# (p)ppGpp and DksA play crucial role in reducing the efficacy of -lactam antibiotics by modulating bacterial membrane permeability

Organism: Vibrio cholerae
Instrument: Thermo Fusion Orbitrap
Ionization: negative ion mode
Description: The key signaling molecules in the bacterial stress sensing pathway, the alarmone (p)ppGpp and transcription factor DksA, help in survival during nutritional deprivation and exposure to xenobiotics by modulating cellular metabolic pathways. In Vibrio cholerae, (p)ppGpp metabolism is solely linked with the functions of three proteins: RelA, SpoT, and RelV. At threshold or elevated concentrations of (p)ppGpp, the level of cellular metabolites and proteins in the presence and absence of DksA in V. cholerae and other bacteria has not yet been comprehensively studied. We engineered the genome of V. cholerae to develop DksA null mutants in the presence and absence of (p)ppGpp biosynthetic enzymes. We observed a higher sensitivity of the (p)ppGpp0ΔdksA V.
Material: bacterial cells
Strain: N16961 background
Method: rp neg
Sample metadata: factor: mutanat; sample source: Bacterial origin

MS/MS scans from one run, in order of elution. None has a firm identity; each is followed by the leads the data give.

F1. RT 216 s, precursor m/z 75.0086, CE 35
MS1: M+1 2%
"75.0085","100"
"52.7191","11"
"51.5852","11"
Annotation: The ion is C2H3O3-. This scan alone may not settle the call.

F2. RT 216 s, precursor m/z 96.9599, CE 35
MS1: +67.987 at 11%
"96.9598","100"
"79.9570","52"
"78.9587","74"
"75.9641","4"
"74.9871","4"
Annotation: Reads as inorganic or metal-containing ion. This scan alone may not settle the call. (p = 0.78)

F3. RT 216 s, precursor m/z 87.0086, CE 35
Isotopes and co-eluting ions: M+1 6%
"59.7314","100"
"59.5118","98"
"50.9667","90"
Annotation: Ion formula probably C3H3O3-. Possibly formed in the source. Some main peaks are unassigned, so the spectrum may be mixed.

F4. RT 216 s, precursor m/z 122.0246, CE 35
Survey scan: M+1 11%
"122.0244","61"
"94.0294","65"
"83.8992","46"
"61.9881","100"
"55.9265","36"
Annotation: Ion formula probably C6H4NO2-. This scan alone may not settle the call. Some main peaks are unassigned, so the spectrum may be mixed.

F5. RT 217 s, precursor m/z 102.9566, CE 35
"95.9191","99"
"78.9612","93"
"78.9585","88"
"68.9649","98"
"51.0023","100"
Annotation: Reads as inorganic or metal-containing ion. (p = 0.65)

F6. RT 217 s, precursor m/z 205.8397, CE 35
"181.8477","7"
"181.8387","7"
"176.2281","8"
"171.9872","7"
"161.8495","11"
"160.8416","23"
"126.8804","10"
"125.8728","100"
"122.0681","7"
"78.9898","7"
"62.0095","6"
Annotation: Reads as inorganic or metal-containing ion. (p = 0.80)

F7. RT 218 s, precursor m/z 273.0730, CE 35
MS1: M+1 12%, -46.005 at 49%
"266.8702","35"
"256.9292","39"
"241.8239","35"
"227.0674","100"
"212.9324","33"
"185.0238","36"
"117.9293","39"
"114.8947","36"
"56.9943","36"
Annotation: Ion formula probably C10H13N2O7-. Some main peaks are unassigned, so the spectrum may be mixed.

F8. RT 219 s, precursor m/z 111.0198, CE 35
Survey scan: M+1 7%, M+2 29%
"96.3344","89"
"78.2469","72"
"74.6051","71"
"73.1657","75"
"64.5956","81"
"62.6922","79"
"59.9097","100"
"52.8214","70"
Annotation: Ion formula probably C4H3N2O2-. Possibly formed in the source. Some main peaks are unassigned, so the spectrum may be mixed.

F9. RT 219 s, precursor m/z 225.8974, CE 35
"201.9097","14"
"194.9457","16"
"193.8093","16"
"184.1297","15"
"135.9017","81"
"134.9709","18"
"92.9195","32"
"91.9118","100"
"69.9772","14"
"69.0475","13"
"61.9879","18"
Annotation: Reads as inorganic or metal-containing ion. (p = 0.80)

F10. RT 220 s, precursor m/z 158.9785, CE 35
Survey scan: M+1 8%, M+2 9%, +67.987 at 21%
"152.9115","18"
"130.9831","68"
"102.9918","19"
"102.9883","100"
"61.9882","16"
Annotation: Reads as magnesium adduct ion (MgC3H3O6-). This scan alone may not settle the call. (p = 0.84)

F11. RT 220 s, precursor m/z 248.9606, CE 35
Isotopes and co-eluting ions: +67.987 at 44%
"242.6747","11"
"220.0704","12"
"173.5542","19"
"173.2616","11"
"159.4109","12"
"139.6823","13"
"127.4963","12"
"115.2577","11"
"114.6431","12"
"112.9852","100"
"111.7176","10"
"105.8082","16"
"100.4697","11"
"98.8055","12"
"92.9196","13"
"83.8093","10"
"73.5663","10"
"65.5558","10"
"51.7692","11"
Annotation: Reads as inorganic or metal-containing ion. This scan alone may not settle the call. (p = 0.78)

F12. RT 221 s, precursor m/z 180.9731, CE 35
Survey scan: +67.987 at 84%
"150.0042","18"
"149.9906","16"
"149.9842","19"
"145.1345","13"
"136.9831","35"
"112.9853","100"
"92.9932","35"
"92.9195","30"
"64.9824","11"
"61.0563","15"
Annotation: [M-H+HCOONa]- of C2HF3O2, probably Trifluoroacetic acid, O=C(O)C(F)(F)F. This ion alone may not settle the call. (p = 0.72).
Fragment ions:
- 112.9853: C2F3O2- (CHNaO2 lost)
- 136.9831: C2HF3NaO2- (CO2 lost)

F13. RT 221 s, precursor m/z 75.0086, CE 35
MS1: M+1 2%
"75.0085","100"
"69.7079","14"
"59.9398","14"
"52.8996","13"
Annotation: The ion is C2H3O3-. This scan alone may not settle the call.

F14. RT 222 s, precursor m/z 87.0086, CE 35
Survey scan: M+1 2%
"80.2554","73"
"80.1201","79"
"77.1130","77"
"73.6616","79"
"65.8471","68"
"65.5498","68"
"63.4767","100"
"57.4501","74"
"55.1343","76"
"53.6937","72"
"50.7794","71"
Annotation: Ion formula probably C3H3O3-. Possibly formed in the source. Some main peaks are unassigned, so the spectrum may be mixed.

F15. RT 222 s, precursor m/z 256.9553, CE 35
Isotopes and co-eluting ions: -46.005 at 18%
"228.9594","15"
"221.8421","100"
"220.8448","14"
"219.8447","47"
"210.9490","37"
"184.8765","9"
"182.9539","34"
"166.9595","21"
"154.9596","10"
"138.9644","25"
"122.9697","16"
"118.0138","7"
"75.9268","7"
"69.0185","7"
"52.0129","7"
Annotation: Reads as inorganic or metal-containing ion. (p = 0.80)

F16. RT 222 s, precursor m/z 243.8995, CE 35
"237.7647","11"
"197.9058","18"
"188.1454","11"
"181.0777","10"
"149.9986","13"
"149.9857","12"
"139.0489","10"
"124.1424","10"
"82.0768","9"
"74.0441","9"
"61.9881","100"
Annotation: Reads as inorganic or metal-containing ion. This scan alone may not settle the call. (p = 0.78)

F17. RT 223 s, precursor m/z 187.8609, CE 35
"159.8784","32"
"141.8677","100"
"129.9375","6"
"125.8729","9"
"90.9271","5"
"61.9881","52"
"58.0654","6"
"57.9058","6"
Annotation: Reads as inorganic or metal-containing ion. This scan alone may not settle the call. (p = 0.78)

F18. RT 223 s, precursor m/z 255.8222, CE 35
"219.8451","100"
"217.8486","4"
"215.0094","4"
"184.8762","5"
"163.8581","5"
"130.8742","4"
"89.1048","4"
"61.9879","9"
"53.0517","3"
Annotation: Reads as inorganic or metal-containing ion. (p = 0.80)

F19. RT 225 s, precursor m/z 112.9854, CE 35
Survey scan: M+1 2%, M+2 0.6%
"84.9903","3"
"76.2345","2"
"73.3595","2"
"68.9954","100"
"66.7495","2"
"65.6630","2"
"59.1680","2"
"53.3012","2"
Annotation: [M-H]- of C2HF3O2, probably Trifluoroacetic acid, O=C(O)C(F)(F)F. (p = 0.81).
Fragment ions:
- 68.9954: CF3- (CO2 lost)
Structure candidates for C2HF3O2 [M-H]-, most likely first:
- 0.81 Trifluoroacetic acid, O=C(O)C(F)(F)F
- 0.19 not listed
